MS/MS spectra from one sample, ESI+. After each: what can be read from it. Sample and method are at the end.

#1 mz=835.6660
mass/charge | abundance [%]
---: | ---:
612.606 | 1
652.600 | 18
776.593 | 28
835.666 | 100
Likely the lipid SM 42:2;O2 (C47H93N2O6P, [M+Na]+). Eluted at 7.7 min.
Peak formulas, by exact mass: m/z 776.593 C44H84NNaO6P+; m/z 835.666 C47H93N2NaO6P+ precursor

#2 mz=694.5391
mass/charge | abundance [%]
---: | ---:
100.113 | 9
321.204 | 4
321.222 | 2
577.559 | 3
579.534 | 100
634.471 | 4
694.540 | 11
Ion formula C37H77NO8P+; adduct and structure open. A better scan would help confirm this. Eluted at 7.9 min.

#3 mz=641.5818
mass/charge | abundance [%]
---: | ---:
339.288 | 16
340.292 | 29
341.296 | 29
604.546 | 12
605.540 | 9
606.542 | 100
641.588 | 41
Candidate ion formulas, none certain: C38H77N2O5+ (62% of fragment height). Eluted at 8.1 min.

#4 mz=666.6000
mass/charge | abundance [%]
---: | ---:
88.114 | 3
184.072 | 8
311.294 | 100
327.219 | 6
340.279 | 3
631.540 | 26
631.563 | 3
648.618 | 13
Tentative composition C41H80NO5+. A better scan would help confirm this. Eluted at 8.1 min.
Peak formulas, by exact mass: m/z 311.294 C20H39O2+

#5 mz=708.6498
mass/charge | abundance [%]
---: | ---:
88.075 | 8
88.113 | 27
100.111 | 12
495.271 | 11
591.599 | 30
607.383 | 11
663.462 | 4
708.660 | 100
Low-mass fragments fit 100.111 C6H14N+, 88.113 C5H14N+, 88.075 C4H10NO+. Eluted at 8.1 min.

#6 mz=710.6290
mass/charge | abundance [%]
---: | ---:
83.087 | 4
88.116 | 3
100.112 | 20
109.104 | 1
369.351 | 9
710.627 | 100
Candidate ion formulas, none certain: C43H84NO6+ (61% of fragment height). Low-mass fragments fit 100.112 C6H14N+. Eluted at 8.3 min.

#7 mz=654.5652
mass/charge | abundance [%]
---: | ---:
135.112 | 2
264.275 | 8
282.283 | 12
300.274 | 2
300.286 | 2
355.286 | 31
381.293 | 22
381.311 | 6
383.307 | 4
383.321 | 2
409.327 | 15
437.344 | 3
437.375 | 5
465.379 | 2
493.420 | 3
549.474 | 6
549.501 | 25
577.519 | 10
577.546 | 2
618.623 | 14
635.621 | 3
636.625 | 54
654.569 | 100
Tentative composition C39H76NO6+. The call may need more than this one scan. Eluted at 8.4 min.

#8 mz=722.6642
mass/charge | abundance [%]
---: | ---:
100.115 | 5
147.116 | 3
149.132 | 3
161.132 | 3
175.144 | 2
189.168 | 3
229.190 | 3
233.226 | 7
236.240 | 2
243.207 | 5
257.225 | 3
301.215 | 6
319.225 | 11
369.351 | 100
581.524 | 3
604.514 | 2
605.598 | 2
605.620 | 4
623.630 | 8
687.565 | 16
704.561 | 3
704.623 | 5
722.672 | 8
Candidate ion formulas, none certain: C45H88NO5+ (59% of fragment height). Top candidate: [M+NH4]+ of C45H84O5. If C45H88NO5+: peaks explained: 623.630 C41H83O3+, 369.351 C27H45+, 319.225 C20H31O3+, 301.215 C20H29O2+, 233.226 C17H29+. Eluted at 8.5 min.

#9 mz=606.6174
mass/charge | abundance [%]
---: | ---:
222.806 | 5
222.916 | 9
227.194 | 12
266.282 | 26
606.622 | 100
Tentative composition C40H80NO2+. Eluted at 8.6 min.

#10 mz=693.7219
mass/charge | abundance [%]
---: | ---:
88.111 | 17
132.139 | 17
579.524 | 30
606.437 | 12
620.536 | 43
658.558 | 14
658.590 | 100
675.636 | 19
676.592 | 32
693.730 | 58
Reads as inorganic or metal-containing ion. Eluted at 8.6 min.

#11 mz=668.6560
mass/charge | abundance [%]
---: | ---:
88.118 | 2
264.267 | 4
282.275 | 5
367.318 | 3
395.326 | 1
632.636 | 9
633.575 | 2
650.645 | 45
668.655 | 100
A weak lead: Cer 42:0;O3, C42H85NO4, [M+H]+. A better scan would help confirm this. Eluted at 8.7 min.
Peak formulas, by exact mass: m/z 632.636 C42H82NO2+; m/z 650.645 C42H84NO3+; m/z 668.655 C42H86NO4+ precursor

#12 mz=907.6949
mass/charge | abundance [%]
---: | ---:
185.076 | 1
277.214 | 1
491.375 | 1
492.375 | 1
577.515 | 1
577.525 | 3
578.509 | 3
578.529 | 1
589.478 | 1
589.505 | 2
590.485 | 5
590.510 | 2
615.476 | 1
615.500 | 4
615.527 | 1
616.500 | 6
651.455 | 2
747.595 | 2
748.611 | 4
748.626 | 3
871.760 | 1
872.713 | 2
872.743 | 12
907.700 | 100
Ion formula C55H96NaO8+; adduct and structure open. Likely class: Glycerolipids. This ion alone may not settle the call. Eluted at 8.8 min.
Peak formulas, by exact mass: m/z 277.214 C16H30NaO2+; m/z 491.375 C30H51O5+; m/z 577.515 C35H70NaO4+; m/z 578.509 C40H66O2+•; m/z 589.478 C35H66NaO5+; m/z 589.505 C34H69O7+; m/z 615.476 C40H64NaO3+; m/z 615.500 C39H67O5+; m/z 907.700 C55H96NaO8+ precursor

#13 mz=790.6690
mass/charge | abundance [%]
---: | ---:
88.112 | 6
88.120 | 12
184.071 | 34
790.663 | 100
Tentative composition C45H93NO7P+. Eluted at 8.8 min.

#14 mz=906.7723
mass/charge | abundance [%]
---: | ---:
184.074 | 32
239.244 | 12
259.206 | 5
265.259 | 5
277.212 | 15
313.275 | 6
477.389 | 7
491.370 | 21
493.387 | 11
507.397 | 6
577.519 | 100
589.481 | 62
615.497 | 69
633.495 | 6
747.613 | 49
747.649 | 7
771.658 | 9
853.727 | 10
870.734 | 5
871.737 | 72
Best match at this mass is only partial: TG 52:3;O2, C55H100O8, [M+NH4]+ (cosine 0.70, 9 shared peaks). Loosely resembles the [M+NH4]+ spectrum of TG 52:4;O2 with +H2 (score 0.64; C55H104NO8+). Mass differences fit H2O + NH3 to 871.737. Eluted at 8.8 min.

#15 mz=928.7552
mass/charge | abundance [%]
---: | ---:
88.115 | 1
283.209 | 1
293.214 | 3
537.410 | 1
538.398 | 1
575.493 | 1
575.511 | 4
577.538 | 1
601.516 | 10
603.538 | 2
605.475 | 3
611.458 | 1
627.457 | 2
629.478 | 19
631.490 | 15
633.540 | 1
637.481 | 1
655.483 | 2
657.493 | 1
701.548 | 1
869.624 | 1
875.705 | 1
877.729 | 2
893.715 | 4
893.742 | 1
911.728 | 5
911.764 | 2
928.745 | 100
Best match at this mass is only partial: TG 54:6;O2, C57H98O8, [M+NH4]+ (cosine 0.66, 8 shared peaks). Mass differences fit NH3 to 911.728. Eluted at 8.8 min.

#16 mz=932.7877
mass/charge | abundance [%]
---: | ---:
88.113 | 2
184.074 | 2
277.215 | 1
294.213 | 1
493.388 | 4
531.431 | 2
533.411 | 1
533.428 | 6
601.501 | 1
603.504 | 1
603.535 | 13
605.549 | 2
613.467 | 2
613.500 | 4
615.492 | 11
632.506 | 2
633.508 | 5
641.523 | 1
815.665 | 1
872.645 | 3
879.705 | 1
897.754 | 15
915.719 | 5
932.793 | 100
Mass differences fit H2O + NH3 to 897.754. Low-mass fragments fit 88.113 C5H14N+. Eluted at 8.9 min.

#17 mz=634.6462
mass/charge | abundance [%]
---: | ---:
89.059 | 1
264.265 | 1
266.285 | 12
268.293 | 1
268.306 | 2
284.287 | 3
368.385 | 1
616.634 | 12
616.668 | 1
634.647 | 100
Mass differences fit H2O to 616.634. Low-mass fragments fit 89.059 C4H9O2+. Eluted at 8.9 min.

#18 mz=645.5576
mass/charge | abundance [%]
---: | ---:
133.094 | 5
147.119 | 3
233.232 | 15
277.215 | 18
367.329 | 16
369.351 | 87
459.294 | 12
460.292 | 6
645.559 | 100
Candidate ion formulas, none certain: C45H73O2+ (44% of fragment height). Eluted at 9.1 min.

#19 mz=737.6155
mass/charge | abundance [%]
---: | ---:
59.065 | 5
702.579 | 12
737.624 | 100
Tentative composition C47H81N2O4+. This ion alone may not settle the call. Eluted at 9.1 min.
Peak formulas, by exact mass: m/z 702.579 C47H76NO3+; m/z 737.624 C47H81N2O4+ precursor

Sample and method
Run type: pooled QC
Method: positive mode
Title: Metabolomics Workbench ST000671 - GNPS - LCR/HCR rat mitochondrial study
